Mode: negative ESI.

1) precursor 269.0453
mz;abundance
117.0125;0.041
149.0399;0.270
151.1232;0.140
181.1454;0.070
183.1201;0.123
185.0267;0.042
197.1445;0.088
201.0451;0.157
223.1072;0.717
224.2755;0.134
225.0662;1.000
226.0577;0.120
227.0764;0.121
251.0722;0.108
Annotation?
Ion formula probably C15H9O5-. A better scan would help confirm this. Some main peaks are unassigned, so the spectrum may be mixed. Observed at 550 s. Energy setting: 35.

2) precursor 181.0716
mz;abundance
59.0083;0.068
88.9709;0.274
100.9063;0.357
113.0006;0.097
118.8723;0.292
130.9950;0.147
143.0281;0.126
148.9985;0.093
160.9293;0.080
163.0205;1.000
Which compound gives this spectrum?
Ion formula probably C6H13O6-. Some main peaks are unassigned, so the spectrum may be mixed. Observed at 551 s. Energy setting: 35.

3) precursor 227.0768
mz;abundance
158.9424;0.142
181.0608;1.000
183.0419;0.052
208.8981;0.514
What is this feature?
Ion formula probably C7H15O8-. Another ion of the same compound would help confirm this. Some main peaks are unassigned, so the spectrum may be mixed. Observed at 551 s. Energy setting: 35.

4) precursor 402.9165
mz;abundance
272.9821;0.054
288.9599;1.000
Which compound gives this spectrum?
Likely inorganic or metal-containing ion. A better scan would help confirm this. Observed at 556 s. Energy setting: 35.

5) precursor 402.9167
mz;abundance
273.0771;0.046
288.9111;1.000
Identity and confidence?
Likely inorganic or metal-containing ion. A better scan would help confirm this. Observed at 560 s. Energy setting: 35.

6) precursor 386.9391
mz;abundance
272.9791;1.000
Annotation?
Likely inorganic or metal-containing ion. A better scan would help confirm this. Observed at 561 s. Energy setting: 35.

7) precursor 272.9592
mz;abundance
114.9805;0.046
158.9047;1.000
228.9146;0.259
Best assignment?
Likely inorganic or metal-containing ion. Observed at 565 s. Energy setting: 35.

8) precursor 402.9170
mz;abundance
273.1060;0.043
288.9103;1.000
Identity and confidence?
Likely inorganic or metal-containing ion. A better scan would help confirm this. Observed at 565 s. Energy setting: 35.

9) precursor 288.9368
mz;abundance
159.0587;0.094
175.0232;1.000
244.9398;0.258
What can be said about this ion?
Likely inorganic or metal-containing ion. A better scan would help confirm this. Observed at 566 s. Energy setting: 35.

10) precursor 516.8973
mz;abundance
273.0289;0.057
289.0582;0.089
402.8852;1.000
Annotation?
Likely inorganic or metal-containing ion. A better scan would help confirm this. Observed at 570 s. Energy setting: 35.

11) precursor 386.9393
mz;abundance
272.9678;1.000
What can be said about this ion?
Likely inorganic or metal-containing ion. A better scan would help confirm this. Observed at 570 s. Energy setting: 35.

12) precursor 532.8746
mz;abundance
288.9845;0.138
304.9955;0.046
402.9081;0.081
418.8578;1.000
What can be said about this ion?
Likely inorganic or metal-containing ion. A better scan would help confirm this. Observed at 575 s. Energy setting: 35.

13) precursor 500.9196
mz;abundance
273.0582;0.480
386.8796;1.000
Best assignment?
Likely inorganic or metal-containing ion. A better scan would help confirm this. Observed at 581 s. Energy setting: 35.

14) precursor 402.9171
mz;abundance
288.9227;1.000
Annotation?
Likely inorganic or metal-containing ion. A better scan would help confirm this. Observed at 586 s. Energy setting: 35.

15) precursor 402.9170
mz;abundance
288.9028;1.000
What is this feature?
Likely inorganic or metal-containing ion. A better scan would help confirm this. Observed at 591 s. Energy setting: 35.

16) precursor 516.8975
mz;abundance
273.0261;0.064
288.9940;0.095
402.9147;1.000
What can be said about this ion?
Likely inorganic or metal-containing ion. A better scan would help confirm this. Observed at 591 s. Energy setting: 35.

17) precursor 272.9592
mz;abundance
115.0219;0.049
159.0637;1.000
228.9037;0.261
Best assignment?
Likely inorganic or metal-containing ion. A better scan would help confirm this. Observed at 595 s. Energy setting: 35.

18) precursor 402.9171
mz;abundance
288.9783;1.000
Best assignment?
Likely inorganic or metal-containing ion. A better scan would help confirm this. Observed at 595 s. Energy setting: 35.

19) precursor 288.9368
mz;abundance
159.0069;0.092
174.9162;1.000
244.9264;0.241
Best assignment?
Likely inorganic or metal-containing ion. Observed at 596 s. Energy setting: 35.

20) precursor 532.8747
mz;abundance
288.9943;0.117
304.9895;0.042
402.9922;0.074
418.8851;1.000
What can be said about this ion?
Likely inorganic or metal-containing ion. Observed at 604 s. Energy setting: 35.

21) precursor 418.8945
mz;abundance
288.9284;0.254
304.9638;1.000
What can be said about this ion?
Likely inorganic or metal-containing ion. Observed at 604 s. Energy setting: 35.

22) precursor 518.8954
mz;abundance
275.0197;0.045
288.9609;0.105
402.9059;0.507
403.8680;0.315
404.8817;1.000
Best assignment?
Likely inorganic or metal-containing ion. Observed at 604 s. Energy setting: 35.

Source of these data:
Listed for the study as a whole: Petroselinum crispum, blank sample
Mass spectrometer: LTQ-FT (Thermo Fisher Scientific)
Run details: treatment: greenhouse grown; organism: Petroselinum crispum; cultivar: Paramount
Data set: LC-MS analysis of parsley
